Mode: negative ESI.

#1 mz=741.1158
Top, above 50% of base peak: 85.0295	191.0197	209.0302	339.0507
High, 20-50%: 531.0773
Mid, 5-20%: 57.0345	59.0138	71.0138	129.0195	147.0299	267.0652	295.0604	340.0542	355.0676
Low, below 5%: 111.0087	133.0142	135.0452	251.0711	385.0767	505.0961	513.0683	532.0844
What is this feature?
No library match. Formula: undetermined. Small ions: 129.0195 C5H5O4-, 85.0295 C4H5O2-, 71.0138 C3H3O2-, 59.0138 C2H3O2-, 57.0345 C3H5O-. Energy setting: 27.5.

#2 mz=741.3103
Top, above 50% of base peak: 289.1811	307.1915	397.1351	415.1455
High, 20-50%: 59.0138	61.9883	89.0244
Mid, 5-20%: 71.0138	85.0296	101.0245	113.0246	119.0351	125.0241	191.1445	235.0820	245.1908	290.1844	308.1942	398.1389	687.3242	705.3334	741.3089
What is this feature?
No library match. Formula: undetermined. Mass differences fit HCl to 705.3334. Small ions: 119.0351 C4H7O4-, 113.0246 C5H5O3-, 101.0245 C4H5O3-, 89.0244 C3H5O3-, 85.0296 C4H5O2-, 71.0138 C3H3O2-, 59.0138 C2H3O2-. Energy setting: 27.5.

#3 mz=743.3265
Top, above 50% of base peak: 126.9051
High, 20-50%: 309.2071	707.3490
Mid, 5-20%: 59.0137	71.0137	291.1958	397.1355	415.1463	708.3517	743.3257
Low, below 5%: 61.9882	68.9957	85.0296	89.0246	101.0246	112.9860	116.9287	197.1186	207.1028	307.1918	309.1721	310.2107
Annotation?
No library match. Formula: undetermined. Small ions: 71.0137 C3H3O2-, 59.0137 C2H3O2-. Energy setting: 27.5.

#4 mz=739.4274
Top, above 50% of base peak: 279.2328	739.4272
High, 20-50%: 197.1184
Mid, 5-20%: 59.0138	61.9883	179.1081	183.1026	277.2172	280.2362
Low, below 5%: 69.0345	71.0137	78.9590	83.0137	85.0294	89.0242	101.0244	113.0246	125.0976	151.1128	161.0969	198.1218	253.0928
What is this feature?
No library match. Formula: undetermined. Small ions: 71.0137 C3H3O2-, 69.0345 C4H5O-, 59.0138 C2H3O2-. Energy setting: 27.5.

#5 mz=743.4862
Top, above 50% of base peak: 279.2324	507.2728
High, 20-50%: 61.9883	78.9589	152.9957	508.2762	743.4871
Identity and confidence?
Ion formula C40H72O10P-; adduct and structure open. Likely class: Glycerophospholipids. (p = 0.99). Energy setting: 27.5.

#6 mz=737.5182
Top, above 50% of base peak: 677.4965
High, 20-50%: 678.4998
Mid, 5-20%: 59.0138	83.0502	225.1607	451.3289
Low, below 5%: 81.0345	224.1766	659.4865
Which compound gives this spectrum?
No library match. Formula: undetermined. Small ions: 83.0502 C5H7O-, 59.0138 C2H3O2-. Energy setting: 27.5.

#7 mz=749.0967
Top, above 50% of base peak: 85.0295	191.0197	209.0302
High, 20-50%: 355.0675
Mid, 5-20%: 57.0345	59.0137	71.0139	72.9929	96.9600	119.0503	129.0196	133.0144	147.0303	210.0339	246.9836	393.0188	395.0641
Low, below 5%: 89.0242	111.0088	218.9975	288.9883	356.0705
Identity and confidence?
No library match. Formula: undetermined. Small ions: 147.0303 C5H7O5-, 129.0196 C5H5O4-, 85.0295 C4H5O2-, 72.9929 C2HO3-, 71.0139 C3H3O2-, 59.0137 C2H3O2-, 57.0345 C3H5O-. Energy setting: 27.5.

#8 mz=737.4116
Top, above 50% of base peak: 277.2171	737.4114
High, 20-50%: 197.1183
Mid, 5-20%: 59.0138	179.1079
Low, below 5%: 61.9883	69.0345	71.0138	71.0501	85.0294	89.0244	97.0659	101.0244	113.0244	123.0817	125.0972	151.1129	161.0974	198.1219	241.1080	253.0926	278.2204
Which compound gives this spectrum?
Peaks explained: 277.2171 C18H29O2-, 197.1183 C11H17O3-, 179.1079 C11H15O2-. Likely formula C39H62O13 ([M-H]-, ion C39H61O13-). (p = 0.77). Energy setting: 27.5.

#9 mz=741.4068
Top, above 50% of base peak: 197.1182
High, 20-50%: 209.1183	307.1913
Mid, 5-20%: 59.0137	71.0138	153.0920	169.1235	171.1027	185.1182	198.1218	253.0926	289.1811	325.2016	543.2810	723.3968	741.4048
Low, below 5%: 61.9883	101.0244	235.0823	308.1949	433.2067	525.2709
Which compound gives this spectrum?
Assigned ions: 307.1913 C18H27O4-, 209.1183 C12H17O3-, 197.1182 C11H17O3-. Likely formula C38H62O14 ([M-H]-, ion C38H61O14-). (p = 0.82). Energy setting: 27.5.

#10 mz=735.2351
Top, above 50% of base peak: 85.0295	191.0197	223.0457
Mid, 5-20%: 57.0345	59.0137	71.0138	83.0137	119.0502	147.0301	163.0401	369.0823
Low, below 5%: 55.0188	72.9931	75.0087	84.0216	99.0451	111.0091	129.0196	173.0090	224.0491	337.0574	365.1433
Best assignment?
Tentative composition C31H43O20-. (p = 0.86). Energy setting: 27.5.

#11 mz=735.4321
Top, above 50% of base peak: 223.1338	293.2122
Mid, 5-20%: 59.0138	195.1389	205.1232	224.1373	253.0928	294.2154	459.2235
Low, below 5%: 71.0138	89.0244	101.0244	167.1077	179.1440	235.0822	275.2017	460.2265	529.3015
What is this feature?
Fragments: 293.2122 C18H29O3-, 223.1338 C13H19O3-. Tentative composition C40H63O12-. (p = 0.51). Energy setting: 27.5.

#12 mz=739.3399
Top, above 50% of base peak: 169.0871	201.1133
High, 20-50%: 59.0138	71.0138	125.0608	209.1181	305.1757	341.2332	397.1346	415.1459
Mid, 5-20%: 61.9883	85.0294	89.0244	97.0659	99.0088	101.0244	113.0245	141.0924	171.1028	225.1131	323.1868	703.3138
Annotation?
Tentative composition C33H55O18-. (p = 0.84). Energy setting: 27.5.

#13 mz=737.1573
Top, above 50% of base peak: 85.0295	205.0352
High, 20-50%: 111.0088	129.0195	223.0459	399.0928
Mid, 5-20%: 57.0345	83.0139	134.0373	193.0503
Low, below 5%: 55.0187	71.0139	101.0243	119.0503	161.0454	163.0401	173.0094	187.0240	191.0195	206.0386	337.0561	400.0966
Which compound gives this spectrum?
Likely formula C32H34O20 ([M-H]-, ion C32H33O20-). (p = 0.88). Energy setting: 27.5.

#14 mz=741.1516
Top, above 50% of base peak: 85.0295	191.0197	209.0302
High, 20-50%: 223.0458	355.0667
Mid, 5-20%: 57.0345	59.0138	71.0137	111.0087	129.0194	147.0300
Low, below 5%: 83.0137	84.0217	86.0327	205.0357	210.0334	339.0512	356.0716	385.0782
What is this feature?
Tentative composition C31H33O21-. (p = 0.78). Energy setting: 27.5.

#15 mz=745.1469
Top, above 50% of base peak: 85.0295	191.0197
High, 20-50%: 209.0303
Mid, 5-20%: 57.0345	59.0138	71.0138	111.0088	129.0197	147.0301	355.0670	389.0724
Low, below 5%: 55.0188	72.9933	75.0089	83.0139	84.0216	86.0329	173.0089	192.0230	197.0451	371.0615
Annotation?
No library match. Formula: undetermined. Small ions: 147.0301 C5H7O5-, 129.0197 C5H5O4-, 111.0088 C5H3O3-, 85.0295 C4H5O2-, 71.0138 C3H3O2-, 59.0138 C2H3O2-, 57.0345 C3H5O-. Energy setting: 27.5.

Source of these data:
Source given for the study: Begonia cucullata
MS platform: Q Exactive
Project: Reference metabolome of Begonia cucullata, several tissues, redundant spectra removed
